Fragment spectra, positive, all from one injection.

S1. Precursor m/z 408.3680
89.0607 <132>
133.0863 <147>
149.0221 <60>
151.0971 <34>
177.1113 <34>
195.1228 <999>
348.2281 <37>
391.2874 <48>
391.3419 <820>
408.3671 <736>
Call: Tentatively 2-[2-[2-(2-tetradecoxyethoxy)ethoxy]ethoxy]ethanol, CCCCCCCCCCCCCCOCCOCCOCCOCCO or a related isomer (C22H46O5, [M+NH4]+). Estimated probability 0.51. Retention time: 161 s.
Peak formulas, by exact mass: m/z 195.1228 C8H19O5+; m/z 391.3419 C22H47O5+ (loss of NH3); m/z 408.3671 precursor
Chance of each structure for C22H46O5 [M+NH4]+: 2-[2-[2-(2-tetradecoxyethoxy)ethoxy]ethoxy]ethanol, CCCCCCCCCCCCCCOCCOCCOCCOCCO: 0.51; not listed: 0.49

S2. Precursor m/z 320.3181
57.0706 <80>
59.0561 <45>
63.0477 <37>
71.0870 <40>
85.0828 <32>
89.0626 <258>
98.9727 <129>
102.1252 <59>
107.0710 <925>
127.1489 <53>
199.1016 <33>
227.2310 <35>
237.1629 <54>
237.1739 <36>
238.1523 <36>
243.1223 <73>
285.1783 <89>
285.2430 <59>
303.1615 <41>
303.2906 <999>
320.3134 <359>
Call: Losses from the precursor: NH3 to 303.2906. By mass alone: 107.0710 C4H11O3+, 57.0706 C4H9+. Retention time: 171 s.

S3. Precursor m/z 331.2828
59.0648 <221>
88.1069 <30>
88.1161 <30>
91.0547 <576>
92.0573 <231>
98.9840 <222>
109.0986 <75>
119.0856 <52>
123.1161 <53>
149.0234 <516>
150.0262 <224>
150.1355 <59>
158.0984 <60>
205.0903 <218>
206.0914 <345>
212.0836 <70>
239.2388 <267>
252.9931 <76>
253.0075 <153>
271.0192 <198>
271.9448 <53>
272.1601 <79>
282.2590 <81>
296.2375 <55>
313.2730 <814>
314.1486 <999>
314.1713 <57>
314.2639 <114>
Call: The ion is C19H39O4+. Retention time: 169 s.

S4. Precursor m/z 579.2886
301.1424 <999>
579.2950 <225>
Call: Best ion formula, uncertain: C32H44NaO8+. A better scan would help confirm this. Estimated probability 0.77. Retention time: 170 s.

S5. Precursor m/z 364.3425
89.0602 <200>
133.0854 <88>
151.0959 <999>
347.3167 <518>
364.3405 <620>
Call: [M+NH4]+ of C20H42O4; probably 2-[2-(2-tetradecoxyethoxy)ethoxy]ethanol, CCCCCCCCCCCCCCOCCOCCOCCO or a near isomer. Estimated probability 0.72. Retention time: 166 s.
Peak formulas, by exact mass: m/z 151.0959 C6H15O4+; m/z 347.3167 C20H43O4+ (loss of NH3); m/z 364.3405 precursor
Chance of each structure for C20H42O4 [M+NH4]+: 2-[2-(2-tetradecoxyethoxy)ethoxy]ethanol, CCCCCCCCCCCCCCOCCOCCOCCO: 0.72; not listed: 0.28

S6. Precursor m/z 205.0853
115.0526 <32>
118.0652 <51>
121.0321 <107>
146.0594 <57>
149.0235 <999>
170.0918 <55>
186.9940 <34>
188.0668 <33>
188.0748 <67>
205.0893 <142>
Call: Tentatively Monobutyl phthalate, CCCCOC(=O)c1ccccc1C(=O)O or a related isomer (C12H14O4, [M+H-H2O]+). A better scan would help confirm this. Estimated probability 0.56. Retention time: 169 s.
Peak formulas, by exact mass: m/z 149.0235 C8H5O3+ (loss of C4H8)
Chance of each structure for C12H14O4 [M+H-H2O]+: Monobutyl phthalate, CCCCOC(=O)c1ccccc1C(=O)O: 0.41; not listed: 0.59

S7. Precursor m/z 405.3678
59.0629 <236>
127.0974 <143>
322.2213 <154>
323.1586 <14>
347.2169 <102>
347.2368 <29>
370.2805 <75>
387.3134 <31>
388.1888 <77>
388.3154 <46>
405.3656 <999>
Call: The ion is C22H49N2O4+. Another ion of the same compound would help confirm this. Retention time: 164 s.

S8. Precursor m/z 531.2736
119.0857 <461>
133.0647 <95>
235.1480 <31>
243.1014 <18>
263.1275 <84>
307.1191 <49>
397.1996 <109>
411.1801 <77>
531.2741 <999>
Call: Best ion formula, uncertain: C33H39O6+. Another ion of the same compound would help confirm this. Estimated probability 0.55. Retention time: 158 s.
Peak formulas, by exact mass: m/z 119.0857 C9H11+; m/z 133.0647 C9H9O+; m/z 235.1480 C18H19+; m/z 263.1275 C15H19O4+; m/z 307.1191 C16H19O6+; m/z 397.1996 C24H29O5+ (loss of C9H10O); m/z 411.1801 C24H27O6+ (loss of C9H12); m/z 531.2741 precursor

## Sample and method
Run details: run type: pooled QC; method: QTOF positive mode
Title: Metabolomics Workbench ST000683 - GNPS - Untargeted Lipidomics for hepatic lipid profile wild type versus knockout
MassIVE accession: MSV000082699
